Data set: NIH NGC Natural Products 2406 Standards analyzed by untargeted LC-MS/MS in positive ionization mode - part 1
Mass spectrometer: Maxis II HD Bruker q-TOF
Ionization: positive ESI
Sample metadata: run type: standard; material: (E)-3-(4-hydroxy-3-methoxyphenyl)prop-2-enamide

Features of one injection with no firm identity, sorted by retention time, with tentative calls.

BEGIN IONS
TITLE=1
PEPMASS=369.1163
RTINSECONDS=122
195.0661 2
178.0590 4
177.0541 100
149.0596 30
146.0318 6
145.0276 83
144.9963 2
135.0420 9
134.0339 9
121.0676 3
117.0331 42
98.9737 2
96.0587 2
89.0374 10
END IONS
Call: Tentatively 3-O-Feruloylquinic acid, COc1cc(C=CC(=O)OC2CC(O)(C(=O)O)CC(O)C2O)ccc1O (C17H20O9, [M+H]+). Estimated probability 0.67.
Possible structures for C17H20O9 [M+H]+ (probability): 3-O-Feruloylquinic acid, COc1cc(C=CC(=O)OC2CC(O)(C(=O)O)CC(O)C2O)ccc1O, p=0.67; COc1ccc(C=CC(=O)OC2CC(O)(C(=O)O)CC(O)C2O)cc1O, p=0.08; 4-Feruloylquinic acid, COc1cc(C=CC(=O)OC2C(O)CC(O)(C(=O)O)CC2O)ccc1O, p=0.04; none of these, p=0.21
Assigned peaks: 177.0541 = C10H9O3+ loss of C7H12O6; 149.0596 = C9H9O2+; 145.0276 = C9H5O2+; 117.0331 = C8H5O+; 89.0374 = C7H5+

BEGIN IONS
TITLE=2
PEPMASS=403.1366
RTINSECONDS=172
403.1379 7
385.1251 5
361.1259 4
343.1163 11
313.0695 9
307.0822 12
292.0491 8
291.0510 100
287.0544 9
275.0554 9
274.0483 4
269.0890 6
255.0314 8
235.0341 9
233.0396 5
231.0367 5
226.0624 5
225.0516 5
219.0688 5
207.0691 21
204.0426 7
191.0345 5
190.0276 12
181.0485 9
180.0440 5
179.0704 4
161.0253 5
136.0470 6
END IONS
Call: Tentative composition C22H19N4O4+. This scan alone may not settle the call. Estimated probability 0.66.
Possible structures (probability): Tryptoquivaline F, CC1NC2N(C1=O)c1ccccc1C21CC(n2cnc3ccccc3c2=O)C(=O)O1 as [M+H]+, p=0.15; chaetominine, CC1C(=O)N2c3ccccc3C3(O)CC(n4cnc5ccccc5c4=O)C(=O)N1C23 as [M+H]+, p=0.14; Fumigatoside F, CC1NC2N(C1=O)c1ccccc1C2(O)CC(C(=O)O)n1cnc2ccccc2c1=O as [M+H-H2O]+, p=0.08; none of these, p=0.63
Assigned peaks: 403.1379 = C22H19N4O4+ precursor; 385.1251 = C22H17N4O3+ loss of H2O; 361.1259 = C20H17N4O3+ loss of C2H2O; 343.1163 = C20H15N4O2+ loss of C2H4O2; 307.0822 = C16H11N4O3+ loss of C6H8O; 269.0890 = C15H13N2O3+ loss of C7H6N2O; 226.0624 = C12H8N3O2+ loss of C10H11NO2; 181.0485 = C9H9O4+; 179.0704 = C10H11O3+

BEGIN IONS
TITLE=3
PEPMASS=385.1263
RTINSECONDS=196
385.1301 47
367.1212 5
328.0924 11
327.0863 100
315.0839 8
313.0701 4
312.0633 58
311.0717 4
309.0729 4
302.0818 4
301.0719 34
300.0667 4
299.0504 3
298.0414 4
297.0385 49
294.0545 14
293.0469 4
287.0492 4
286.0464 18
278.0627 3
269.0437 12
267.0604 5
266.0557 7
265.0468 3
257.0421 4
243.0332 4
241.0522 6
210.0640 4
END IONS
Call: [M+H]+ of C21H20O7; a weak lead is COc1c2c(c(O)c3c(=O)c4c(OC)cccc4oc13)C1CCCC(C)(O2)O1 or something close to it. Estimated probability 0.67.
Possible structures for C21H20O7 [M+H]+ (probability): COc1c2c(c(O)c3c(=O)c4c(OC)cccc4oc13)C1CCCC(C)(O2)O1, p=0.20; COc1ccc2oc3cc4c(c(O)c3c(=O)c2c1OC)C1CCCC(C)(O4)O1 (in silico), p=0.04; none of these, p=0.76
Assigned peaks: 385.1301 = C21H21O7+ precursor; 367.1212 = C21H19O6+ loss of H2O; 327.0863 = C18H15O6+ loss of C3H6O; 315.0839 = C17H15O6+ loss of C4H6O; 309.0729 = C18H13O5+ loss of C3H8O2; 301.0719 = C16H13O6+ loss of C5H8O; 297.0385 = C16H9O6+ loss of C5H12O; 269.0437 = C15H9O5+ loss of C6H12O2; 257.0421 = C14H9O5+ loss of C7H12O2; 241.0522 = C14H9O4+ loss of C7H12O3

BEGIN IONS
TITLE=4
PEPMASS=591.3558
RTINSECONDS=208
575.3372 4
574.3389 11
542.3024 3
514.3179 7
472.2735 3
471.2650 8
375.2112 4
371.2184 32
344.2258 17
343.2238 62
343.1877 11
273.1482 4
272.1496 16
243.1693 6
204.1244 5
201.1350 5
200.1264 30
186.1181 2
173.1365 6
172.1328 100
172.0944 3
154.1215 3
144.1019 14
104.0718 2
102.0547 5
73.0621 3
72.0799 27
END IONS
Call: Ion C27H51N4O10+, likely [M+NH4]+ of C27H47N3O10; structure open. Estimated probability 0.76.
Possible structures for C27H47N3O10 [M+NH4]+ (probability): COC(=O)C(NC(=O)C(C)OC(=O)C(NC(=O)C(OC(=O)C(NC(=O)C(C)O)C(C)C)C(C)C)C(C)C)C(C)C (in silico), p=0.12; none of these, p=0.88
Assigned peaks: 574.3389 = C27H48N3O10+ loss of NH3; 514.3179 = C25H44N3O8+ loss of C2H7NO2; 371.2184 = C18H31N2O6+; 343.2238 = C17H31N2O5+; 343.1877 = C16H27N2O6+; 273.1482 = C17H21O3+; 272.1496 = C13H22NO5+; 243.1693 = C12H23N2O3+; 204.1244 = C9H18NO4+; 201.1350 = C8H17N4O2+; 172.1328 = C9H18NO2+; 144.1019 = C7H14NO2+; 102.0547 = C4H8NO2+; 72.0799 = C4H10N+

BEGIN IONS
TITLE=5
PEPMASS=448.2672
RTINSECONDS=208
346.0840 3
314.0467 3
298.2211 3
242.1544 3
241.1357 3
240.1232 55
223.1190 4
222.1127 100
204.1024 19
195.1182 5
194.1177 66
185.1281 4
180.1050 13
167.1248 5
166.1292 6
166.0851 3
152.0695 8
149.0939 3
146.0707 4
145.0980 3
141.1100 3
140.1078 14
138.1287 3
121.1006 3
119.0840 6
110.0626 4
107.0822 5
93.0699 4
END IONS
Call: Ion C25H38NO6+, likely [M+H]+ of C25H37NO6; structure open. This scan alone may not settle the call. Estimated probability 0.70.
Assigned peaks: 240.1232 = C12H18NO4+; 222.1127 = C12H16NO3+; 204.1024 = C12H14NO2+; 194.1177 = C11H16NO2+; 152.0695 = C8H10NO2+; 140.1078 = C8H14NO+; 119.0840 = C9H11+

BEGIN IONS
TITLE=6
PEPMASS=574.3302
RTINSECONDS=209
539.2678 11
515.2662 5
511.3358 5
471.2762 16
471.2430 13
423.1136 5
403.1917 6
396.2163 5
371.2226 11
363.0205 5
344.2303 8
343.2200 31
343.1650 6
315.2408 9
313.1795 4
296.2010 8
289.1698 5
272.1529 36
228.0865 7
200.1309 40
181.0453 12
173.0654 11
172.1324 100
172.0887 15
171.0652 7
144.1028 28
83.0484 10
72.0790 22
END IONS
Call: Tentative composition C27H48N3O10+. Estimated probability 0.59.
Assigned peaks: 515.2662 = C24H39N2O10+ loss of C3H9N; 403.1917 = C19H31O9+ loss of C8H17N3O; 343.2200 = C17H31N2O5+; 296.2010 = C20H26NO+; 289.1698 = C20H21N2+; 228.0865 = C10H14NO5+; 181.0453 = C4H9N2O6+; 172.1324 = C9H18NO2+; 171.0652 = C8H11O4+; 144.1028 = C7H14NO2+; 83.0484 = C5H7O+; 72.0790 = C4H10N+

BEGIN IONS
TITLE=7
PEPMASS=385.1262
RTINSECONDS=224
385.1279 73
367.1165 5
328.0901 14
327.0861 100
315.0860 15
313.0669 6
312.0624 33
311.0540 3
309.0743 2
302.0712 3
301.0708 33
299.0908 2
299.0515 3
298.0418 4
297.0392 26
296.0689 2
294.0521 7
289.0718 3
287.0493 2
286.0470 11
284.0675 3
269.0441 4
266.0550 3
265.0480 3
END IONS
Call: [M+H]+ of C21H20O7; a weak lead is COc1c2c(c(O)c3c(=O)c4c(OC)cccc4oc13)C1CCCC(C)(O2)O1 or something close to it. Estimated probability 0.67.
Possible structures for C21H20O7 [M+H]+ (probability): COc1c2c(c(O)c3c(=O)c4c(OC)cccc4oc13)C1CCCC(C)(O2)O1, p=0.21; none of these, p=0.79
Assigned peaks: 385.1279 = C21H21O7+ precursor; 367.1165 = C21H19O6+ loss of H2O; 327.0861 = C18H15O6+ loss of C3H6O; 315.0860 = C17H15O6+ loss of C4H6O; 301.0708 = C16H13O6+ loss of C5H8O; 297.0392 = C16H9O6+ loss of C5H12O; 269.0441 = C15H9O5+ loss of C6H12O2

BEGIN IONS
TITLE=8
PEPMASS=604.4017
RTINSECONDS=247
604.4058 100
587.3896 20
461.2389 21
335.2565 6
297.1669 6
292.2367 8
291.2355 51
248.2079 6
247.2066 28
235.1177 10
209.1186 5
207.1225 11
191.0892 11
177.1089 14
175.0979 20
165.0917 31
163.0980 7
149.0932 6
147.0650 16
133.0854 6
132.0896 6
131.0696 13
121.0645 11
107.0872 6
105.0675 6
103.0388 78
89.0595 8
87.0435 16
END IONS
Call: Tentatively CCCCCCCCCc1ccc(OCCOCCOCCOCCOCCOCCOCCOCC(=O)O)cc1 (C31H54O10, [M+NH4]+). Estimated probability 0.56.
Possible structures for C31H54O10 [M+NH4]+ (probability): CCCCCCCCCc1ccc(OCCOCCOCCOCCOCCOCCOCCOCC(=O)O)cc1, p=0.56; CCC(C)CCC(CC)c1ccc(OCCOCCOCCOCCOCCOCCOCCOCC(=O)O)cc1, p=0.06; none of these, p=0.38
Assigned peaks: 604.4058 = C31H58NO10+ precursor; 461.2389 = C22H37O10+ loss of C9H21N; 335.2565 = C21H35O3+; 247.2066 = C17H27O+; 235.1177 = C10H19O6+; 209.1186 = C12H17O3+; 207.1225 = C9H19O5+; 191.0892 = C8H15O5+; 175.0979 = C8H15O4+; 165.0917 = C10H13O2+; 163.0980 = C7H15O4+; 147.0650 = C6H11O4+; 133.0854 = C6H13O3+; 131.0696 = C6H11O3+; 121.0645 = C8H9O+; 107.0872 = C8H11+; 103.0388 = C4H7O3+; 89.0595 = C4H9O2+; 87.0435 = C4H7O2+

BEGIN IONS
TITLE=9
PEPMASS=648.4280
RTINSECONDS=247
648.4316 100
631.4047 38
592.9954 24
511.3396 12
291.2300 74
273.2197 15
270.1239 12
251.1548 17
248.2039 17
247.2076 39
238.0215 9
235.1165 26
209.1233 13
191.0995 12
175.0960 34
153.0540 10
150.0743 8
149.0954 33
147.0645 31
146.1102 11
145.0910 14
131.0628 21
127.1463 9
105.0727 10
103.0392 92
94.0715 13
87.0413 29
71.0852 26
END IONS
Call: Tentative composition C33H62NO11+. This scan alone may not settle the call. Estimated probability 0.83.
Assigned peaks: 648.4316 = C33H62NO11+ precursor; 631.4047 = C33H59O11+ loss of NH3; 291.2300 = C19H31O2+; 273.2197 = C19H29O+; 247.2076 = C17H27O+; 238.0215 = C6H8NO9+; 235.1165 = C10H19O6+; 175.0960 = C8H15O4+; 153.0540 = C8H9O3+; 150.0743 = C5H12NO4+; 149.0954 = C10H13O+; 147.0645 = C6H11O4+; 127.1463 = C9H19+; 103.0392 = C4H7O3+; 71.0852 = C5H11+

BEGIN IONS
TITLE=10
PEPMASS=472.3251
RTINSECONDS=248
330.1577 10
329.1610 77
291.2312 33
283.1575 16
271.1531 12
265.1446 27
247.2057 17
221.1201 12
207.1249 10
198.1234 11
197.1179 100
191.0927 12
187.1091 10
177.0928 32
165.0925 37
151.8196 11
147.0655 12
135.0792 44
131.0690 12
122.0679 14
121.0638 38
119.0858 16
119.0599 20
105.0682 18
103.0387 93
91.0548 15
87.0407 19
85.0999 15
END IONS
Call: [M+NH4]+ of C25H42O7; a weak lead is CCCCCCCCCc1ccc(OCCOCCOCCOCCOCC(=O)O)cc1 or something close to it. This scan alone may not settle the call. Estimated probability 0.51.
Possible structures for C25H42O7 [M+NH4]+ (probability): CCCCCCCCCc1ccc(OCCOCCOCCOCCOCC(=O)O)cc1, p=0.17; CCC(C)CCC(CC)c1ccc(OCCOCCOCCOCCOCC(=O)O)cc1, p=0.08; CCCCCCC(C)(C)c1ccc(OCCOCCOCCOCCOCC(=O)O)cc1 (in silico), p=0.04; none of these, p=0.71
Assigned peaks: 330.1577 = C15H24NO7+ loss of C10H22; 329.1610 = C16H25O7+ loss of C9H21N; 291.2312 = C19H31O2+ loss of C6H15NO5; 271.1531 = C14H23O5+; 247.2057 = C17H27O+; 197.1179 = C11H17O3+; 191.0927 = C8H15O5+; 177.0928 = C11H13O2+; 165.0925 = C10H13O2+; 147.0655 = C6H11O4+; 135.0792 = C9H11O+; 131.0690 = C6H11O3+; 121.0638 = C8H9O+; 119.0858 = C9H11+; 105.0682 = C8H9+; 103.0387 = C4H7O3+; 91.0548 = C7H7+; 85.0999 = C6H13+

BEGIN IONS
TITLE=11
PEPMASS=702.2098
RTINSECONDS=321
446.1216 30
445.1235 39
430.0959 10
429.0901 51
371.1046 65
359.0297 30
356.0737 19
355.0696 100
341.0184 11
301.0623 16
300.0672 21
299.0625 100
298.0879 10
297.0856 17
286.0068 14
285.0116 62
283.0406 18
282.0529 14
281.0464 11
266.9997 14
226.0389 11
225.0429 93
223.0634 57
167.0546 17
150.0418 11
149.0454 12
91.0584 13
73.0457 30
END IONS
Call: Reads as siloxane background ion. Estimated probability 0.95.

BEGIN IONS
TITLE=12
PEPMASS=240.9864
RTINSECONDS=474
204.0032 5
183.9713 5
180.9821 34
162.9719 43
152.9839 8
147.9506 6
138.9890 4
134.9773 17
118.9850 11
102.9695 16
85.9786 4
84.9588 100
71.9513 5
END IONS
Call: Reads as inorganic or metal-containing ion. Estimated probability 0.80.

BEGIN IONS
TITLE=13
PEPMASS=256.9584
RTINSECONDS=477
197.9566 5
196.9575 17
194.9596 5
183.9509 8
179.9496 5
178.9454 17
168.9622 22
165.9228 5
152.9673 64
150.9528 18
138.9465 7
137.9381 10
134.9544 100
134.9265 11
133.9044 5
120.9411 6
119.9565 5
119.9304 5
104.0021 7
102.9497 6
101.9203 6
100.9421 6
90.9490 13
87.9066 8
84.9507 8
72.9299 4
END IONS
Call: Reads as inorganic or metal-containing ion. Estimated probability 0.80.

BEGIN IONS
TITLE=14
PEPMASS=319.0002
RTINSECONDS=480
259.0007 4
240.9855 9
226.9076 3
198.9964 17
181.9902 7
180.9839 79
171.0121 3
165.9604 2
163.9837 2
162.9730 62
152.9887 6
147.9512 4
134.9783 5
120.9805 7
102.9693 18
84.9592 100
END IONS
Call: Reads as inorganic or metal-containing ion. Estimated probability 0.80.
